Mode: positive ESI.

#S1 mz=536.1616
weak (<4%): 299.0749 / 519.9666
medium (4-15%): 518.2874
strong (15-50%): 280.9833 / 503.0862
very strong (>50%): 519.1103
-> Likely siloxane background ion. A better scan would help confirm this. Estimated probability 0.93. RT 4 s.

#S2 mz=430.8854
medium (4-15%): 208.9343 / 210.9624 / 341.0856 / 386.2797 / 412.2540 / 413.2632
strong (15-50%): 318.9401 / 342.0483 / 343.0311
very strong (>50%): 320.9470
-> Likely inorganic or metal-containing ion. A better scan would help confirm this. Estimated probability 0.78. RT 8 s.

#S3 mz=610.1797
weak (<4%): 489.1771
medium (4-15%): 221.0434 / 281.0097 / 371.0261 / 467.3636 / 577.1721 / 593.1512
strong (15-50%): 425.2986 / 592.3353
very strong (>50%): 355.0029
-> Likely siloxane background ion. A better scan would help confirm this. Estimated probability 0.93. RT 9 s.

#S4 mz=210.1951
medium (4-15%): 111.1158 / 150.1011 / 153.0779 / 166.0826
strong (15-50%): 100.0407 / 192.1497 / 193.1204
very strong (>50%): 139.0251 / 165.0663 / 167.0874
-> Small ions: 111.1158 C8H15+. RT 14 s.

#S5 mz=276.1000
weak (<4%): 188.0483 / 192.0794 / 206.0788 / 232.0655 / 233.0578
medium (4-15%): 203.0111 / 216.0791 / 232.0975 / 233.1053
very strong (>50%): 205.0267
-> Ranked ion formulas (unconfirmed): C18H14NO2+ 0.87. Top candidate: [M+H]+ of C18H13NO2. RT 21 s.

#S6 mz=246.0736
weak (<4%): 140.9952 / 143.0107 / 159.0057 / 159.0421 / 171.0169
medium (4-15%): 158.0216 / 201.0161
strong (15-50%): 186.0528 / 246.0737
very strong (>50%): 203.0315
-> Losses from the precursor: C2H7N to 201.0161, C2H4O2 to 186.0528. RT 27 s.

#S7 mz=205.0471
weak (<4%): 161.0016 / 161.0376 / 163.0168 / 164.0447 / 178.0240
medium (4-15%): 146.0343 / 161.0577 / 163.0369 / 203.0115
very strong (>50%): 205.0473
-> Losses from the precursor: C2H2O to 163.0369, CO2 to 161.0577. RT 28 s.

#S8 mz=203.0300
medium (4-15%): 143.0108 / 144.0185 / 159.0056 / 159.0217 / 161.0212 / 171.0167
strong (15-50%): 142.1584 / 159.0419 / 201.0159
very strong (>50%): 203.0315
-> Losses from the precursor: C2H2O to 161.0212, CO2 to 159.0419. RT 31 s.

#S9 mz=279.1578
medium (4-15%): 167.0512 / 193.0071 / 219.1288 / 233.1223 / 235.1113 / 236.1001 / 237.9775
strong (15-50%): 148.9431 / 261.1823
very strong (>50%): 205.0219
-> Ion formula probably C16H23O4+. A better scan would help confirm this. Much of the strong signal is not assigned to this ion. RT 40 s.

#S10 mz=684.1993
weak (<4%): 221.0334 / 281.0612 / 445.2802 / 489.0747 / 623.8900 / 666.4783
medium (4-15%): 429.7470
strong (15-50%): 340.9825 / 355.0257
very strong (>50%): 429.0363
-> Likely siloxane background ion. A better scan would help confirm this. Estimated probability 0.93. RT 43 s.

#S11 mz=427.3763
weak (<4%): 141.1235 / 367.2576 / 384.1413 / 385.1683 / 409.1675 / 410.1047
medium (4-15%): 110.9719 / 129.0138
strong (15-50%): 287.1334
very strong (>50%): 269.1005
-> The ion is C26H51O4+. A better scan would help confirm this. Much of the strong signal is not assigned to this ion. RT 44 s.

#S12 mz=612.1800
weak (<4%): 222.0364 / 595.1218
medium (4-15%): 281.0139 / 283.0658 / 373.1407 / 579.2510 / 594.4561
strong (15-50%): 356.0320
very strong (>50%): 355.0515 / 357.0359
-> Likely siloxane background ion. A better scan would help confirm this. Estimated probability 0.93. RT 50 s.

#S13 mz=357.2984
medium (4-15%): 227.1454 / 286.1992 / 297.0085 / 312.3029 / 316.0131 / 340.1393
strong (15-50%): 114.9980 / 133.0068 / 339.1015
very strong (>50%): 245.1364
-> Ion formula probably C21H41O4+. A better scan would help confirm this. Much of the strong signal is not assigned to this ion. RT 52 s.

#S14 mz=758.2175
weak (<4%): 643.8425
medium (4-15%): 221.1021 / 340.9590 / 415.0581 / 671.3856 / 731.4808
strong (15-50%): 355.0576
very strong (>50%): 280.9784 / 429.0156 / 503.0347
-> Likely siloxane background ion. A better scan would help confirm this. Estimated probability 0.93. RT 53 s.

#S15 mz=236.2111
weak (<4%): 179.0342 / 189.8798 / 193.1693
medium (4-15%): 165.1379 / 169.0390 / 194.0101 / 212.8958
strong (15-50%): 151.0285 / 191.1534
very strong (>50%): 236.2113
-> Losses from the precursor: C2H7N to 191.1534. Small ions: 165.1379 C10H17N2+. RT 54 s.

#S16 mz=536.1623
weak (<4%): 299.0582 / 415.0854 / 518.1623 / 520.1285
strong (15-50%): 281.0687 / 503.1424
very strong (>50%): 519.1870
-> Likely siloxane background ion. A better scan would help confirm this. Estimated probability 0.93. RT 66 s.

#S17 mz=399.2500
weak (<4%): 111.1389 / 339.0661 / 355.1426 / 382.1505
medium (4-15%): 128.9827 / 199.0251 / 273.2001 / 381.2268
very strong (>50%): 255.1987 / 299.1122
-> The ion is C18H40O7P+. A better scan would help confirm this. Much of the strong signal is not assigned to this ion. RT 75 s.

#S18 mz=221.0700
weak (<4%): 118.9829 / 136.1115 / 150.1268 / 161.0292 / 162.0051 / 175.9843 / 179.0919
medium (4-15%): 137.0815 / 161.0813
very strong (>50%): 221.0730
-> Unknown. RT 77 s.

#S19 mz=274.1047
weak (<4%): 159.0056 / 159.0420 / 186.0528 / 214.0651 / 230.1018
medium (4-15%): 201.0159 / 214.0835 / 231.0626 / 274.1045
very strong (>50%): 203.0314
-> Not annotated. RT 83 s.

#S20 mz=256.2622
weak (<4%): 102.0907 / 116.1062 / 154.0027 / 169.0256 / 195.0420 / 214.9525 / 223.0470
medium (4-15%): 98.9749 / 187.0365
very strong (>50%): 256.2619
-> Ion formula probably C16H34NO+. A better scan would help confirm this. RT 87 s.

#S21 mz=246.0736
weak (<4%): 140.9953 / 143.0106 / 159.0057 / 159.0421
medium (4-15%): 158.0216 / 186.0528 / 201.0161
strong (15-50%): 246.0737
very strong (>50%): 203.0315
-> Losses from the precursor: C2H7N to 201.0161, C2H4O2 to 186.0528. RT 91 s.

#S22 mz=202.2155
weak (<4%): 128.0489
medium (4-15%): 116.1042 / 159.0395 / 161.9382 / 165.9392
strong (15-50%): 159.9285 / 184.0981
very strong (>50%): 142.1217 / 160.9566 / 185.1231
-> Ion formula probably C12H28NO+. Much of the strong signal is not assigned to this ion. RT 94 s.

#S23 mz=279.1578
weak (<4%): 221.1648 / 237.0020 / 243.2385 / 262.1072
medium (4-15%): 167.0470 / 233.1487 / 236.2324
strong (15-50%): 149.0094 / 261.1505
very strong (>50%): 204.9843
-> Ion formula probably C16H23O4+. A better scan would help confirm this. Much of the strong signal is not assigned to this ion. RT 104 s.

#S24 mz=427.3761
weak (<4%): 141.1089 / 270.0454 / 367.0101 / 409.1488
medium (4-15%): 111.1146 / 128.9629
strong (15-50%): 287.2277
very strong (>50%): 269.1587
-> The ion is C26H51O4+. A better scan would help confirm this. Much of the strong signal is not assigned to this ion. RT 106 s.

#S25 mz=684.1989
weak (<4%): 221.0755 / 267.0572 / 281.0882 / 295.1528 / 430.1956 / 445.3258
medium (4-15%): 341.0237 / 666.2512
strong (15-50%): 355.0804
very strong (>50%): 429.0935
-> Likely siloxane background ion. A better scan would help confirm this. Estimated probability 0.93. RT 107 s.

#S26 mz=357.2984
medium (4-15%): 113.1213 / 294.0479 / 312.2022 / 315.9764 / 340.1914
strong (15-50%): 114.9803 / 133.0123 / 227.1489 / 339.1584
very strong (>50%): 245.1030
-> Ion formula probably C21H41O4+. A better scan would help confirm this. Much of the strong signal is not assigned to this ion. RT 116 s.

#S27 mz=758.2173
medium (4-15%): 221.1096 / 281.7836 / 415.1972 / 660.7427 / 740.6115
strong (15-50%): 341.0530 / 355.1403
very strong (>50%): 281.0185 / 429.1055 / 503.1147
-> Likely siloxane background ion. A better scan would help confirm this. Estimated probability 0.93. RT 117 s.

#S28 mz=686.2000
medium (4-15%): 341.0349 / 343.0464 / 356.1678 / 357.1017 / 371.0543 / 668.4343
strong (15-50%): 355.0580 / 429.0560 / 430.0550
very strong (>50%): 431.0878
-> Ranked ion formulas (unconfirmed): C26H41NO18P+ 0.11. RT 123 s.

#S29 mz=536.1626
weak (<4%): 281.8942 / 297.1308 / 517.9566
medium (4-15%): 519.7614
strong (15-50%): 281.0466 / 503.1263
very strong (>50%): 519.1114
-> Likely siloxane background ion. A better scan would help confirm this. Estimated probability 0.93. RT 131 s.

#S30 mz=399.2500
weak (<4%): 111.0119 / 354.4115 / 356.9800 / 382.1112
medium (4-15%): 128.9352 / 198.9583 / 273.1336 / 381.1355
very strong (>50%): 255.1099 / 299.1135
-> The ion is C18H40O7P+. A better scan would help confirm this. Much of the strong signal is not assigned to this ion. RT 140 s.

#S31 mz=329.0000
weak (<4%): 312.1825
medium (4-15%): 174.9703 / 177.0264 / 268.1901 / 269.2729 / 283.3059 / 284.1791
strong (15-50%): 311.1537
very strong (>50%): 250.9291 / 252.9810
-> The ion is C10H14KN2O4S2+. A better scan would help confirm this. RT 154 s.

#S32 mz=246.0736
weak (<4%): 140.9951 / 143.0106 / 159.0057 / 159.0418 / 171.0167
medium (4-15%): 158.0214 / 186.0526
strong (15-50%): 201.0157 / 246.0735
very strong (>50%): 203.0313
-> Losses from the precursor: C2H7N to 201.0157, C2H4O2 to 186.0526. RT 155 s.

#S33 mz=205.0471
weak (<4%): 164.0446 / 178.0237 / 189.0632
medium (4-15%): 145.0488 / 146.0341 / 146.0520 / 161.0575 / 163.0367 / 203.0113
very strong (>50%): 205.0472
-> Losses from the precursor: C2H2O to 163.0367, CO2 to 161.0575. RT 160 s.

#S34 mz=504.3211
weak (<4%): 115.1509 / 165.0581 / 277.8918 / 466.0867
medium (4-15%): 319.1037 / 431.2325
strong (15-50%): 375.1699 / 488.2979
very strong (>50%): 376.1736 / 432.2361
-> Ion formula probably C29H47NO4P+. Another ion of the same compound would help confirm this. Much of the strong signal is not assigned to this ion. RT 165 s.

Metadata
Species: Mus musculus
MS platform: LTQ Orbitrap Velos
Preparation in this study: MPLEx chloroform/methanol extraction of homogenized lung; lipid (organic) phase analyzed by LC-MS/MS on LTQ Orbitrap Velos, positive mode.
Sample metadata: material: lung; method: lipidomics LC-MS/MS positive mode, LTQ Orbitrap Velos; time: 7 days
Data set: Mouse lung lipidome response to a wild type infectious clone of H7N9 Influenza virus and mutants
